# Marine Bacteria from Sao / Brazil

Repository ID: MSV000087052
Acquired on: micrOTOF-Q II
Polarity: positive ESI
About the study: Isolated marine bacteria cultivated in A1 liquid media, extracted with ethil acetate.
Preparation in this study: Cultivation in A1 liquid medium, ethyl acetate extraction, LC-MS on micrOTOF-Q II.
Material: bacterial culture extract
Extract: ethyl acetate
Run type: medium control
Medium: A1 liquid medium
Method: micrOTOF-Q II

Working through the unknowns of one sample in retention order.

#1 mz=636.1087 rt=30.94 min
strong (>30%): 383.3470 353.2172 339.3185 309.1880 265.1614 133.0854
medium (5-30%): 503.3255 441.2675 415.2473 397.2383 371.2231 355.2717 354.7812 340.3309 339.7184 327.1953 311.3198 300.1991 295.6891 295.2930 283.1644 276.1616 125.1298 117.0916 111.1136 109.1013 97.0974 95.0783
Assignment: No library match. No formula scored well. Fragments with one fitting formula: 117.0916 C6H13O2+, 109.1013 C8H13+.

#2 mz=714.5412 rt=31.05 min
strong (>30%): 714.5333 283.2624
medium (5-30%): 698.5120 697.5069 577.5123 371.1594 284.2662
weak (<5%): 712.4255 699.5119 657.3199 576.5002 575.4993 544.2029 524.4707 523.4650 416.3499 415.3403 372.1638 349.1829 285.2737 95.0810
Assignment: Tentatively CCCCCCCCCCCCCCCC(=O)OCCOCCOCCOCCOCCOCCOCCOCCOCCOCCO or a related isomer (C36H72O12, [M+NH4]+). Likely class: Fatty Acyls.
Peak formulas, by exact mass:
283.2624: C18H35O2+
523.4650: C33H63O4+
697.5069: C36H73O12+
714.5333: C36H76NO12+ (precursor)
Chance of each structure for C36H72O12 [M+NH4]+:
0.67 CCCCCCCCCCCCCCCC(=O)OCCOCCOCCOCCOCCOCCOCCOCCOCCOCCO
0.33 not listed

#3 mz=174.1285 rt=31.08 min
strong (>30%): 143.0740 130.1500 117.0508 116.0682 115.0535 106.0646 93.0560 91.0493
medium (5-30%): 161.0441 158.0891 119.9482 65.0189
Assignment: Ion C12H16N+, likely [M+H]+ of C12H15N; structure open. Much of the strong signal is not assigned to this ion.

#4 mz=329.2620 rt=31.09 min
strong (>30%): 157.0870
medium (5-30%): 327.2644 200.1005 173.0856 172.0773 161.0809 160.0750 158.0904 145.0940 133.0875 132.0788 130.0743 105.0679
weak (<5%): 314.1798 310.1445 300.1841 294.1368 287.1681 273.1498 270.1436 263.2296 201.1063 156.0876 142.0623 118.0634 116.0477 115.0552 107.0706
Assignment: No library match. Tentative formulas, best first: C21H33N2O+ (score 0.19, explains 41%).

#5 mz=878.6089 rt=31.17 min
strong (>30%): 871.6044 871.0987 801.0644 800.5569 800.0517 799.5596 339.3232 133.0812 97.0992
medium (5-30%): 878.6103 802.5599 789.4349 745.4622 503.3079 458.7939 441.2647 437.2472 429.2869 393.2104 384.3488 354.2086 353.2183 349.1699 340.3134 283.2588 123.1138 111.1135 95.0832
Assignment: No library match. No formula scored well. Neutral losses: C6H6 to 800.5569. Fragments with one fitting formula: 97.0992 C7H13+.

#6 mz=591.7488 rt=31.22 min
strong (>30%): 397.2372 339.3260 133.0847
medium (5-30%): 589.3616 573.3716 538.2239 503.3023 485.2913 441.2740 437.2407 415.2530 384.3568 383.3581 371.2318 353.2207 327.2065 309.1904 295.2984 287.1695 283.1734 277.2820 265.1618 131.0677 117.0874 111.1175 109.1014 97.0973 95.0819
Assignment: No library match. No formula scored well. Fragments with one fitting formula: 111.1175 C8H15+, 109.1014 C8H13+.

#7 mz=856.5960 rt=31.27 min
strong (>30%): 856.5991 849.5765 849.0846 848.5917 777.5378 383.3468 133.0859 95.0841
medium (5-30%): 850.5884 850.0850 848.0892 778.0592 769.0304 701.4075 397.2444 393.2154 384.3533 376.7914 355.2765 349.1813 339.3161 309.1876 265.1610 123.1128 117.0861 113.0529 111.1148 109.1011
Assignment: Ion formula probably C43H87NO13P+.

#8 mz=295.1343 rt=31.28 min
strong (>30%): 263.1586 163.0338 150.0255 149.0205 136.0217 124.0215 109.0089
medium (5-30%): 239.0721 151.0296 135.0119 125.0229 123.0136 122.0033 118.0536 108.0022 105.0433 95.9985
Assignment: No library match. Tentative formulas, best first: C11H23N2O5S+ (score 0.12, explains 85%).

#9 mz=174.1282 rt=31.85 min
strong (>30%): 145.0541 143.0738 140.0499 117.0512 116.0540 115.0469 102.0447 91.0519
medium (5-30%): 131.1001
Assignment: Ion formula probably C12H16N+. Much of the strong signal is not assigned to this ion.

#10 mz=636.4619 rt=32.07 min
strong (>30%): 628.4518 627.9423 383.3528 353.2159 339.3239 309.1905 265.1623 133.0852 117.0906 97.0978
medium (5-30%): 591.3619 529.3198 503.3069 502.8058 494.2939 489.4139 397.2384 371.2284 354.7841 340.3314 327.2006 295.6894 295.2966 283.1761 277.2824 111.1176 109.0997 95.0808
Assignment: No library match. Tentative formulas, best first: C33H67NO8P+ (score 0.23, explains 64%). Fragments with one fitting formula: 111.1176 C8H15+.

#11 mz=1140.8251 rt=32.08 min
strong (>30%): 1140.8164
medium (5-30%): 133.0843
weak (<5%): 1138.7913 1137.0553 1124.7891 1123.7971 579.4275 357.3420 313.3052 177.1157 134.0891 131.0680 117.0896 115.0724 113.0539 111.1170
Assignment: Tentatively Polyethylene glycol cetyl ether, CCCCCCCCCCCCCCCCOCCOCCOCCOCCOCCOCCOCCOCCOCCOCCOCCOCCOCCOCCOCCOCCOCCOCCOCCOCCO or a related isomer (C56H114O21, [M+NH4]+).
Peak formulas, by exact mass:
111.1170: C8H15+
117.0896: C6H13O2+
131.0680: C6H11O3+
133.0843: C6H13O3+
1123.7971: C56H115O21+
1124.7891: C55H114NO21+
1140.8164: C56H118NO21+ (precursor)
Chance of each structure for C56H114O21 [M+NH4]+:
0.50 Polyethylene glycol cetyl ether, CCCCCCCCCCCCCCCCOCCOCCOCCOCCOCCOCCOCCOCCOCCOCCOCCOCCOCCOCCOCCOCCOCCOCCOCCOCCO
0.03 CC(C)CCCCCCCCCCCCCOCCOCCOCCOCCOCCOCCOCCOCCOCCOCCOCCOCCOCCOCCOCCOCCOCCOCCOCCOCCO
0.47 not listed

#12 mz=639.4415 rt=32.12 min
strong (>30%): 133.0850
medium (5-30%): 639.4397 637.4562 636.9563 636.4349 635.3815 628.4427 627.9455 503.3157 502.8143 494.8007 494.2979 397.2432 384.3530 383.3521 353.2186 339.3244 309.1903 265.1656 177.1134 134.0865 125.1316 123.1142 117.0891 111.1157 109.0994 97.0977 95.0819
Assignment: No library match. No formula scored well. Fragments with one fitting formula: 125.1316 C9H17+, 111.1157 C8H15+.

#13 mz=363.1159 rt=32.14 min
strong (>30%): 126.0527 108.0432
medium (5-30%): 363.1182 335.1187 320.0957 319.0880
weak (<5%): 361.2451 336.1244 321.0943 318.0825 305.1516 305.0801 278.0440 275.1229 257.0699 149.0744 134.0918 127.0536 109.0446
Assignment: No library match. Tentative formulas, best first: C12H19N4O9+ (score 0.21, explains 78%).

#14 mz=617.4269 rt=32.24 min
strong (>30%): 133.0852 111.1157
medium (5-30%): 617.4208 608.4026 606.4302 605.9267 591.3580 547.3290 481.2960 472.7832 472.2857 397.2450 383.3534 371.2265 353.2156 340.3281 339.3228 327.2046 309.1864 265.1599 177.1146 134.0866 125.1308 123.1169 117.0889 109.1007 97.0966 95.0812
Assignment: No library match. No formula scored well. Fragments with one fitting formula: 125.1308 C9H17+, 123.1169 C9H15+, 111.1157 C8H15+, 109.1007 C8H13+.

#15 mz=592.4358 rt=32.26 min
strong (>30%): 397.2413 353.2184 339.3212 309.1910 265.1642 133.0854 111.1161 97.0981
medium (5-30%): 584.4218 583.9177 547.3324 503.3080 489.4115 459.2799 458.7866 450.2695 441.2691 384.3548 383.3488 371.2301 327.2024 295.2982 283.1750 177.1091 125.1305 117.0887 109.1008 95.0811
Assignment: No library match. No formula scored well. Fragments with one fitting formula: 125.1305 C9H17+, 111.1161 C8H15+, 109.1008 C8H13+.
